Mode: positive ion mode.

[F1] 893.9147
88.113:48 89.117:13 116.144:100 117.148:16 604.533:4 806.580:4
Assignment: Fragments with one fitting formula: 116.144 C7H18N+, 88.113 C5H14N+. RT = 10.1 min

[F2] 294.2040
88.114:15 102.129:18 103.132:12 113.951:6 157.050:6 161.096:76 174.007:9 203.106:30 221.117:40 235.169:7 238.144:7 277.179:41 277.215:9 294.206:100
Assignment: Losses from the precursor: NH3 to 277.179. Fragments with one fitting formula: 102.129 C6H16N+. RT = 12.4 min

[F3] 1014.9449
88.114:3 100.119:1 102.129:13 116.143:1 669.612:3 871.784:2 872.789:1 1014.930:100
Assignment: Best ion formula, uncertain: C65H124NO6+. Confidence 0.61. RT = 10.9 min.
Annotated peaks: m/z 872.789 C56H104O6+•

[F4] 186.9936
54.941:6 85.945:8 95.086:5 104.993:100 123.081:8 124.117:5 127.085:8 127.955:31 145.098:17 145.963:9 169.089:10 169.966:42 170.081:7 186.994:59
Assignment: Losses from the precursor: NH3 to 169.966. RT = 11.6 min

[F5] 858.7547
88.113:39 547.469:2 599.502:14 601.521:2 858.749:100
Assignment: Composition C54H100NO6+; not identified further. RT = 9.3 min

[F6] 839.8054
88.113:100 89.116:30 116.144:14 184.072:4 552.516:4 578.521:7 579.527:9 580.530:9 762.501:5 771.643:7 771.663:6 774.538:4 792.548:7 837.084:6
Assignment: Fragments with one fitting formula: 116.144 C7H18N+, 88.113 C5H14N+. RT = 9.8 min

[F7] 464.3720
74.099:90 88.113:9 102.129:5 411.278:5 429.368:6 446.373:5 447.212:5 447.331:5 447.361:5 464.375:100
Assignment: Best ion formula, uncertain: C28H50NO4+. This scan alone may not settle the call. RT = 11.5 min

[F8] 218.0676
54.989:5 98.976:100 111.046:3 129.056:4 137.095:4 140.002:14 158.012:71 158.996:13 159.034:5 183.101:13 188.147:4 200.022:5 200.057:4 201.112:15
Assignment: Probably not a sample metabolite as such: calcium adduct ion, CaC7H16NO4+. Confidence 0.62. RT = 12.7 min

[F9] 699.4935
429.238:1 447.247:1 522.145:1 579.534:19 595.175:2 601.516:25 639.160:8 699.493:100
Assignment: C37H73NaO8P+; most likely C37H73O8P as [M+Na]+. No structure assigned. Likely class: Glycerophospholipids. Confidence 0.81. RT = 12.9 min.
Annotated peaks: m/z 579.534 C35H72NaO4+; m/z 601.516 C37H70NaO4+; m/z 699.493 precursor

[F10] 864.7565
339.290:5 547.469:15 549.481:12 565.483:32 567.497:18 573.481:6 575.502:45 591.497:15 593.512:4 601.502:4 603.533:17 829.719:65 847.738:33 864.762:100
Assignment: Best ion formula, uncertain: C53H102NO7+. Likely class: Glycerolipids. Confidence 0.86. RT = 8.9 min.
Annotated peaks: m/z 339.290 C21H39O3+; m/z 547.469 C35H63O4+; m/z 565.483 C35H65O5+; m/z 567.497 C35H67O5+; m/z 575.502 C37H67O4+; m/z 591.497 C37H67O5+; m/z 593.512 C37H69O5+; m/z 601.502 C35H69O7+; m/z 603.533 C39H71O4+; m/z 847.738 C53H99O7+; m/z 864.762 precursor

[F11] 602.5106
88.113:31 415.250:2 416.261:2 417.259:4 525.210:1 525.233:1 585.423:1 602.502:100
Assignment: Formula candidates: C38H68NO4+ (score 0.12, explains 42%). Fragments with one fitting formula: 88.113 C5H14N+. RT = 13.6 min

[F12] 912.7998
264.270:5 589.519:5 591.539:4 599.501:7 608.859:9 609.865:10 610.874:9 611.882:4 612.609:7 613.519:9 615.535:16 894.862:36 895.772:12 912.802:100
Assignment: Best ion formula, uncertain: C58H106NO6+. RT = 10.4 min

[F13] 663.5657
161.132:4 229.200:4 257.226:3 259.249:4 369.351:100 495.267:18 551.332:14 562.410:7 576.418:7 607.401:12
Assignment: C45H75O3+; most likely C45H74O3 as [M+H]+. No structure assigned. Likely class: Steroids and steroid derivatives. Confidence 0.89. RT = 9.9 min.
Annotated peaks: m/z 161.132 C12H17+; m/z 369.351 C27H45+

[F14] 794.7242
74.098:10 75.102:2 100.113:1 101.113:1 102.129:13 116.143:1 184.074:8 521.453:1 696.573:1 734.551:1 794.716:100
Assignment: Fragments with one fitting formula: 116.143 C7H18N+, 102.129 C6H16N+, 100.113 C6H14N+. RT = 9.2 min

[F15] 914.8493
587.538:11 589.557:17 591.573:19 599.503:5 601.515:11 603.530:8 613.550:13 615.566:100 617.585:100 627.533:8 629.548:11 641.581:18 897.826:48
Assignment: Composition C59H112NO5+; not identified further. Likely class: Glycerolipids. Confidence 0.93. RT = 11.0 min.
Annotated peaks: m/z 587.538 C39H71O3+; m/z 589.557 C39H73O3+; m/z 591.573 C39H75O3+; m/z 617.585 C41H77O3+; m/z 629.548 C41H73O4+; m/z 897.826 C59H109O5+

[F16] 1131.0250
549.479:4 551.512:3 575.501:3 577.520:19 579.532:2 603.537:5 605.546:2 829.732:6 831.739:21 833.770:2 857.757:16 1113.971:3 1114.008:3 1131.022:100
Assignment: C71H136NO8+; most likely C71H132O8 as [M+NH4]+. No structure assigned. Likely class: Glycerolipids. Confidence 0.81. RT = 11.3 min.
Annotated peaks: m/z 829.732 C53H97O6+; m/z 831.739 C53H99O6+; m/z 857.757 C55H101O6+; m/z 1114.008 C71H133O8+; m/z 1131.022 precursor

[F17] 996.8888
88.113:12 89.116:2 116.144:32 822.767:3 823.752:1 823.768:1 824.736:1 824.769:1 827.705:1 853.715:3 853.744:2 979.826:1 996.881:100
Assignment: Fragments with one fitting formula: 116.144 C7H18N+, 88.113 C5H14N+. RT = 10.3 min

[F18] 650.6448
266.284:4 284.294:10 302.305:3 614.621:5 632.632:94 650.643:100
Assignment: Tentatively the lipid Cer 42:1;O2 (C42H83NO3, [M+H]+). Confidence 0.67. RT = 8.6 min.
Annotated peaks: m/z 266.284 C18H36N+; m/z 284.294 C18H38NO+; m/z 614.621 C42H80NO+; m/z 632.632 C42H82NO2+; m/z 650.643 precursor

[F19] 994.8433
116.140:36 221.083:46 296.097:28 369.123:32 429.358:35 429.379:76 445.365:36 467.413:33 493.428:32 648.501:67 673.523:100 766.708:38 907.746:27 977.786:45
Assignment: Not annotated. RT = 9.8 min

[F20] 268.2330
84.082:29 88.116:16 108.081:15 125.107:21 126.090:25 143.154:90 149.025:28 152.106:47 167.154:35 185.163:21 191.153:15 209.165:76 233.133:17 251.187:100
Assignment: No annotation. RT = 12.5 min

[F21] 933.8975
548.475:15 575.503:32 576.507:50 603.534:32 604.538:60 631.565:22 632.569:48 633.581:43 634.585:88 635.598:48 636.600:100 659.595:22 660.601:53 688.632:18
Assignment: Best ion formula, uncertain: C59H117N2O5+. This ion alone may not settle the call. RT = 11.1 min

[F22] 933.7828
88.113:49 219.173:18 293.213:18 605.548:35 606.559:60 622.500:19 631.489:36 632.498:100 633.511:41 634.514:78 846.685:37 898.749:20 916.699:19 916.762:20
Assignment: Losses from the precursor: NH3 to 916.762, H2O + NH3 to 898.749. RT = 9.3 min

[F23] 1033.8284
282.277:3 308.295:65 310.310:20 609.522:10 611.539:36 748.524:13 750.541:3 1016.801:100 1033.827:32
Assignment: Best ion formula, uncertain: C61H114N2O8P+. Confidence 0.65. RT = 8.6 min.
Candidates for C61H110NO8P [M+NH4]+, with the chance of each: CCC=CCC=CCC=CCC=CCC=CCCCCCCCCCCCCCCCCCCCCCC(=O)OCC(O)COP(=O)(O)OCCNC(=O)CCCCCCCCCC=CCCCCCC, p=0.14; CCCCC=CCCCCCCCCCCCCOCC(COP(=O)(O)OCCNC(=O)CCCCCCCCCC=CCCCCCC)OC(=O)CCCC=CCC=CCC=CCC=CCCCCC, p=0.12; something else, p=0.74
Annotated peaks: m/z 308.295 C20H38NO+; m/z 310.310 C20H40NO+; m/z 748.524 C43H75NO7P+; m/z 1016.801 C61H111NO8P+; m/z 1033.827 precursor

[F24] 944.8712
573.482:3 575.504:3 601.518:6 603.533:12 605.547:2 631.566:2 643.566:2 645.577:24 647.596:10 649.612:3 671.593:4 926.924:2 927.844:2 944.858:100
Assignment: Best ion formula, uncertain: C60H114NO6+. Confidence 0.54. RT = 11.0 min.
Annotated peaks: m/z 575.504 C37H67O4+; m/z 601.518 C39H69O4+; m/z 603.533 C39H71O4+; m/z 631.566 C41H75O4+; m/z 643.566 C42H75O4+; m/z 647.596 C42H79O4+; m/z 649.612 C42H81O4+; m/z 927.844 C60H111O6+; m/z 944.858 precursor

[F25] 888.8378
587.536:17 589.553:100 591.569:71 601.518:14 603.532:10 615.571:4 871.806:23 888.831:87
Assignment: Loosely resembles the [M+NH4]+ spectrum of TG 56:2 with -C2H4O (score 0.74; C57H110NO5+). RT = 11.0 min

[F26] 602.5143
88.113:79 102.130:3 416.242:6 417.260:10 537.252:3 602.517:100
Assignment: Formula candidates: C38H68NO4+ (score 0.22, explains 47%). Fragments with one fitting formula: 88.113 C5H14N+. RT = 11.5 min

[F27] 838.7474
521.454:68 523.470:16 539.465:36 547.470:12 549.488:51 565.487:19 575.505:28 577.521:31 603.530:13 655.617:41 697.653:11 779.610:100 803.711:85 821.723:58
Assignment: Best ion formula, uncertain: C51H100NO7+. Confidence 0.59. RT = 8.9 min.
Annotated peaks: m/z 521.454 C33H61O4+; m/z 523.470 C33H63O4+; m/z 539.465 C33H63O5+; m/z 549.488 C35H65O4+; m/z 565.487 C35H65O5+; m/z 577.521 C37H69O4+; m/z 803.711 C51H95O6+; m/z 821.723 C51H97O7+

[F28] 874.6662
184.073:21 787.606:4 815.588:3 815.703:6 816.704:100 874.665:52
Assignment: Best ion formula, uncertain: C52H93NO7P+. Much of the strong signal is not assigned to this ion. RT = 8.5 min

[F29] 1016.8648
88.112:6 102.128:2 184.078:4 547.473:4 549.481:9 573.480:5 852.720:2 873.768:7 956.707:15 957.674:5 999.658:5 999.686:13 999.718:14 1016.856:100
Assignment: Fragments with one fitting formula: 102.128 C6H16N+, 88.112 C5H14N+. RT = 10.1 min

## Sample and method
Organism or sample type: Homo sapiens
Material: postmortem serum
Clinical group: Sudden Infant Death Syndrome
Method: positive mode
Project: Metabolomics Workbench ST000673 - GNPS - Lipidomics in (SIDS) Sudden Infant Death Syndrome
Tags: Metabolomics Workbench, ST000673, MS analysis
